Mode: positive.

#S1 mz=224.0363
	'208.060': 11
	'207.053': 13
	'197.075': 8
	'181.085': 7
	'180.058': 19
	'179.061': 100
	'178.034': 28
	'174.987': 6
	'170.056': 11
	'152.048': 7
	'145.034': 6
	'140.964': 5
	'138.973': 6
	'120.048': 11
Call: Ion formula probably C10H10NO3S+. Some main peaks are unassigned, so the spectrum may be mixed. Elutes at 189 s.

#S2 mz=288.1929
	'286.182': 73
	'214.082': 2
	'202.087': 7 "C12H12NO2+ loss of C6H14"
	'201.076': 3
	'200.072': 6
	'189.076': 7
	'188.069': 27 "C11H10NO2+"
	'187.058': 8
	'186.055': 55
	'176.066': 12
	'175.063': 100
	'174.050': 5
	'147.067': 17
	'146.061': 12 "C9H8NO+"
	'133.050': 3
Call: Ion formula probably C18H26NO2+. Elutes at 290 s.

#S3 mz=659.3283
	'659.327': 22 "C28H47N6O12+ precursor"
	'657.331': 17
	'589.312': 9
	'588.307': 12
	'491.245': 13
	'413.209': 16 "C16H33N2O10+"
	'346.176': 12
	'345.176': 10
	'344.182': 100
	'324.236': 13
	'316.160': 31
	'247.109': 10 "C13H15N2O3+"
	'245.127': 15
	'230.153': 10 "C15H20NO+"
	'229.122': 15
	'227.100': 41 "C5H15N4O6+"
	'217.130': 10 "C8H17N4O3+"
	'211.145': 10 "C11H19N2O2+"
	'209.085': 10
	'199.110': 20
	'198.099': 10
	'183.158': 9 "C9H19N4+"
	'173.121': 10
	'169.095': 28
	'141.106': 27
	'120.081': 9 "C8H10N+"
	'86.092': 12
	'70.062': 10
Call: Ion formula probably C28H47N6O12+. This spectrum alone may not be enough to confirm it. Elutes at 154 s.

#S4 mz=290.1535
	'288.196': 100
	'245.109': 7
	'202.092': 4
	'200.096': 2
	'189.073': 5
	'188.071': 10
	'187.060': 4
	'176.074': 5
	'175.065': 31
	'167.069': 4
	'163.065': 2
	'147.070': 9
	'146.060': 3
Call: Probably not a sample metabolite as such: calcium adduct ion, CaC13H29NOCl+. Elutes at 313 s.

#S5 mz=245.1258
	'245.122': 15
	'218.140': 4
	'218.036': 4
	'217.133': 11 "C13H17N2O+ loss of CO"
	'200.104': 5
	'174.112': 6
	'173.114': 6
	'172.111': 29 "C12H14N+ loss of C2H3NO2"
	'159.069': 4
	'158.073': 5
	'155.076': 18
	'154.072': 100
	'153.068': 28
	'148.075': 5 "C9H10NO+ loss of C5H7NO"
	'137.058': 7
	'126.053': 4
	'121.080': 18
	'120.081': 93 "C8H10N+"
	'112.025': 4
	'105.069': 6 "C8H9+"
	'103.055': 12 "C8H7+"
	'98.059': 20 "C5H8NO+"
	'94.906': 8
	'94.064': 6 "C6H8N+"
	'80.057': 5
	'70.065': 10 "C4H8N+"
Call: Likely cyclo(L-Phe-D-Pro), O=C1NC(Cc2ccccc2)C(=O)N2CCCC12 or a close isomer (C14H16N2O2, [M+H]+). Class: Carboxylic acids and derivatives. Elutes at 149 s.
Structure candidates for C14H16N2O2 [M+H]+, most likely first: cyclo(L-Phe-D-Pro), O=C1NC(Cc2ccccc2)C(=O)N2CCCC12, p=82%; none of these, p=18%

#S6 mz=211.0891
	'211.087': 100 "C13H11N2O+ precursor"
	'197.061': 15
	'196.063': 36
	'193.080': 8
	'192.037': 6
	'188.957': 7
	'185.096': 9
	'184.088': 4
	'183.093': 35 "C12H11N2+ loss of CO"
	'182.073': 11
	'181.073': 10
	'180.061': 11
	'169.069': 21
	'168.067': 96
	'155.153': 10
	'155.074': 7
	'154.068': 9
	'153.056': 10
	'142.056': 9
	'140.065': 8
	'138.125': 8
	'122.948': 6
	'120.984': 12
	'84.081': 12
Call: Tentatively Pyocyanin, C[n+]1c2ccccc2nc2c([O-])cccc21 (C13H10N2O, [M+H]+). Elutes at 110 s.
Structure candidates, most likely first: Pyocyanin, C[n+]1c2ccccc2nc2c([O-])cccc21 as [M+H]+, p=57%; C[n+]1c2ccccc2nc2cc(O)ccc21 as [M]+, p=8%; none of these, p=35%

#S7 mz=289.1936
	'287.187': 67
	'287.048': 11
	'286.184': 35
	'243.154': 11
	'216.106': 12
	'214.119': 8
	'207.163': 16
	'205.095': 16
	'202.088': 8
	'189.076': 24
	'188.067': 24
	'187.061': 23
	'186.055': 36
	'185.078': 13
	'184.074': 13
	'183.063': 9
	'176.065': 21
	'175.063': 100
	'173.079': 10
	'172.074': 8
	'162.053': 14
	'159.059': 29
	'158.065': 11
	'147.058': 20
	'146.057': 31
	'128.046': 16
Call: Ion formula probably C17H25N2O2+. This scan alone may not settle the call. Elutes at 390 s.

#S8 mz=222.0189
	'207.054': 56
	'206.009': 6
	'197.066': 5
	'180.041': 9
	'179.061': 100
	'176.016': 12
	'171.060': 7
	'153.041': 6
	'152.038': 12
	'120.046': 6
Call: Likely metal adduct ion. Elutes at 200 s.

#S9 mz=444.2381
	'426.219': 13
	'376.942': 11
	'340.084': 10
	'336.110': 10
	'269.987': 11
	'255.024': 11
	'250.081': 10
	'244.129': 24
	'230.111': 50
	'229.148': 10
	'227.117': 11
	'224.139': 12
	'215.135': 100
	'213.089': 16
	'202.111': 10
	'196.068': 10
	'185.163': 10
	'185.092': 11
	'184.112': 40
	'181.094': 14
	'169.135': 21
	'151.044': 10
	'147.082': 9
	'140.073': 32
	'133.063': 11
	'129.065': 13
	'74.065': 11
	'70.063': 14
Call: Ion formula probably C25H34NO6+. This spectrum alone may not be enough to confirm it. Some main peaks are unassigned, so the spectrum may be mixed. Elutes at 59 s.

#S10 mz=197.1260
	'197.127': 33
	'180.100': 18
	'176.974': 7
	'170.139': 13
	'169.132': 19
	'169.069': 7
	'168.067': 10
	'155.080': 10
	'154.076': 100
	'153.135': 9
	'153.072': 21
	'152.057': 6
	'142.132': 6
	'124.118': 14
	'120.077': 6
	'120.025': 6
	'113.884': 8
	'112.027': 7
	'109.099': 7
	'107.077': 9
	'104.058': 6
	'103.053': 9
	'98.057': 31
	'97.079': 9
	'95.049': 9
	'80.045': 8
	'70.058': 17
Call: Ion formula probably C5H17N4O4+. May be an in-source fragment. Some main peaks are unassigned, so the spectrum may be mixed. Elutes at 111 s.

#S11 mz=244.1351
	'242.162': 10
	'241.031': 10
	'227.088': 8
	'216.167': 9
	'212.918': 13
	'212.104': 17
	'200.077': 8
	'198.090': 15 "C13H12NO+ loss of C2H6O"
	'197.089': 11
	'196.070': 10
	'188.073': 14
	'186.072': 11
	'184.077': 11 "C12H10NO+ loss of C3H8O"
	'183.069': 13
	'177.042': 8
	'175.055': 11
	'174.061': 20
	'172.076': 62 "C11H10NO+ loss of C4H8O"
	'168.084': 9
	'162.045': 15
	'160.070': 17
	'159.068': 100
	'158.059': 17 "C10H8NO+ loss of C5H10O"
	'154.067': 16
	'144.084': 11
	'130.059': 24
	'128.060': 9
	'120.969': 11
Call: Ion formula probably C15H18NO2+. Elutes at 204 s.

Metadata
Organism: Pseudomonas aeruginosa
Acquired on: microTOF LC
This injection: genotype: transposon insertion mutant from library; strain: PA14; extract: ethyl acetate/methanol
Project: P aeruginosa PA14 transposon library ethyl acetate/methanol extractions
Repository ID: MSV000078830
